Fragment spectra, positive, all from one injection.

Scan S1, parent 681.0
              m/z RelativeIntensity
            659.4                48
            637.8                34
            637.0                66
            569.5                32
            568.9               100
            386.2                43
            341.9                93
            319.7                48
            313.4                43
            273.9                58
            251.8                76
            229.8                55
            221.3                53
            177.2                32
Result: Likely inorganic or metal-containing ion. Retention time: 51.4 min.

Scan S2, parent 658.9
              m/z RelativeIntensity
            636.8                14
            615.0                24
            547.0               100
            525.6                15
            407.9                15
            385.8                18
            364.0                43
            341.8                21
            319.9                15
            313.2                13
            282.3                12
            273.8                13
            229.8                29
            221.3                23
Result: Likely inorganic or metal-containing ion. Retention time: 49.8 min.

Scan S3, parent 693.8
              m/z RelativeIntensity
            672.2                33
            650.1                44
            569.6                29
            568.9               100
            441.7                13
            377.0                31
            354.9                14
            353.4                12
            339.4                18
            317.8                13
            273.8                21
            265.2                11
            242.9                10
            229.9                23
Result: Likely inorganic or metal-containing ion. Retention time: 51.8 min.

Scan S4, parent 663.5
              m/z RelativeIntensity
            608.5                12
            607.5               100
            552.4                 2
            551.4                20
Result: Likely inorganic or metal-containing ion. Retention time: 50.8 min.

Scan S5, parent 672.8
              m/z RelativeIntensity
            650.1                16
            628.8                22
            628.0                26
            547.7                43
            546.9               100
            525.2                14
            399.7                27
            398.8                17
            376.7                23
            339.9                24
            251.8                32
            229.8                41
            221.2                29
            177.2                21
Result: Likely inorganic or metal-containing ion. Retention time: 49.6 min.

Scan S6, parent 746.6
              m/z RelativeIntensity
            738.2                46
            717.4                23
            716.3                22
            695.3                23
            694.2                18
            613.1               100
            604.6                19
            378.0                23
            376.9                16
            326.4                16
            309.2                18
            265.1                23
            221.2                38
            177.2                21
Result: Ion C41H81NO8P+, likely [M+H]+ of C41H80NO8P; structure open. Retention time: 53.8 min.

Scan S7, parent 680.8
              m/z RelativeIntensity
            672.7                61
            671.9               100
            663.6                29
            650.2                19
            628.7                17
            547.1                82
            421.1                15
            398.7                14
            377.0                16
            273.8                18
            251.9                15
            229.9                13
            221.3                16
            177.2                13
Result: Likely inorganic or metal-containing ion. Retention time: 50.0 min.

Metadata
Sample origin: Halalkaliarchaeum desulfuricum
MS platform: LTQ XL
Material: archaeal biomass lipid extract
Setting: hypersaline lake isolate
Study: Lipidome of archaea From Hypersaline Lakes2
